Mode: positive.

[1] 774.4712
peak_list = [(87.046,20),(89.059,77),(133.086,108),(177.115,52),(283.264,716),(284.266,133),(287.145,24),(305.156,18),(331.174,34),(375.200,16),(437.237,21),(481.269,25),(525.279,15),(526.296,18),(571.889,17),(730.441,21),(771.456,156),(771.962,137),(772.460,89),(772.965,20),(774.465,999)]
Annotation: Low-mass fragments fit 89.059 C4H9O2+. tR 452 s.

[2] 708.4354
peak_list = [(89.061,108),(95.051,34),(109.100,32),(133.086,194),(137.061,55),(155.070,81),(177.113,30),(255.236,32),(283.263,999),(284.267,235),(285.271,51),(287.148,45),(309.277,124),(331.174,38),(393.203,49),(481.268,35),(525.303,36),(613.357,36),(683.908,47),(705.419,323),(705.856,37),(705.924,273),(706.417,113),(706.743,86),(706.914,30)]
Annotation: Low-mass fragments fit 155.070 C8H11O3+. tR 452 s.

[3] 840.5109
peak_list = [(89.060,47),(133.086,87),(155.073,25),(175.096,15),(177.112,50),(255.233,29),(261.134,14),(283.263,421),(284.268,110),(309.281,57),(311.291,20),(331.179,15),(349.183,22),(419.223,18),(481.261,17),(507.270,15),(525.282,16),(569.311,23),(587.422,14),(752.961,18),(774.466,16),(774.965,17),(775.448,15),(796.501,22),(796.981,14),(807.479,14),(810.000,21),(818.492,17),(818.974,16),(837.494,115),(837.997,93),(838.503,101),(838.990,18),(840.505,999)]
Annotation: Low-mass fragments fit 89.060 C4H9O2+. tR 452 s.

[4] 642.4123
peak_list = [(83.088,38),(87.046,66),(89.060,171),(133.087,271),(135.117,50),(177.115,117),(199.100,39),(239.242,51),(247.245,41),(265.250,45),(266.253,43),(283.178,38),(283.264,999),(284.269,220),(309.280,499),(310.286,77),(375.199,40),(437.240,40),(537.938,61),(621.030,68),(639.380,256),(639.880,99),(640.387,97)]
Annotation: Low-mass fragments fit 89.060 C4H9O2+. Commonly read as 89.060 (polyethylene glycol unit), though other structures fit. tR 456 s.

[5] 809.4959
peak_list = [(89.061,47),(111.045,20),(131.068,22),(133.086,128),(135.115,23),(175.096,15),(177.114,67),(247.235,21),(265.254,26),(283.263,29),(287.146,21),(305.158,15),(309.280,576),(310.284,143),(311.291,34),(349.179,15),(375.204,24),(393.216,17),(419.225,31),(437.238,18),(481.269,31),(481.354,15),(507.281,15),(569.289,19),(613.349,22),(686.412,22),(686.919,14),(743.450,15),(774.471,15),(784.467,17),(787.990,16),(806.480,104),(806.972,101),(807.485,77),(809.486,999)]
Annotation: Low-mass fragments fit 89.061 C4H9O2+. tR 461 s.

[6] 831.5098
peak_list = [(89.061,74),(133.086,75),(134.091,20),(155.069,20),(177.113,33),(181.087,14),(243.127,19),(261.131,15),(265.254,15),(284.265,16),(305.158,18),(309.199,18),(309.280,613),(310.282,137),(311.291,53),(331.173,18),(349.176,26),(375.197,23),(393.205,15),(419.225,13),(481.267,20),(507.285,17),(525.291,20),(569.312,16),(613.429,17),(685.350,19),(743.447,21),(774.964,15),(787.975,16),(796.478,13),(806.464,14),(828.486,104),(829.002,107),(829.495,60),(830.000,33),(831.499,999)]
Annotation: Low-mass fragments fit 89.061 C4H9O2+. tR 462 s.

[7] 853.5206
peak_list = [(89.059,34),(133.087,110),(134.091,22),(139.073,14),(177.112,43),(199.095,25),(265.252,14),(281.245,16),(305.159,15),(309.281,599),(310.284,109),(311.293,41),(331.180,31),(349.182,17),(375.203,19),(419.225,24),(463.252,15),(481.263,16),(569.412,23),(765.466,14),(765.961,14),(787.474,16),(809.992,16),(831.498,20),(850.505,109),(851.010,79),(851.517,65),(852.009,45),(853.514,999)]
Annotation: Low-mass fragments fit 89.059 C4H9O2+. tR 462 s.

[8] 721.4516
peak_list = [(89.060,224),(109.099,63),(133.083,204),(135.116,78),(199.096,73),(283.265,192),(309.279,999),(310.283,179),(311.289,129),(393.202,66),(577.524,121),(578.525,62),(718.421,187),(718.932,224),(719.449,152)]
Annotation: Low-mass fragments fit 135.116 C10H15+, 89.060 C4H9O2+. Commonly read as 89.060 (polyethylene glycol unit), though other structures fit. tR 464 s.

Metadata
Species: Leptospira
Acquired on: maXis
Sample: strain: Paris; medium: minimal medium; method: C18 LC-MS/MS positive mode, maXis
Project: Leptospira-media-test
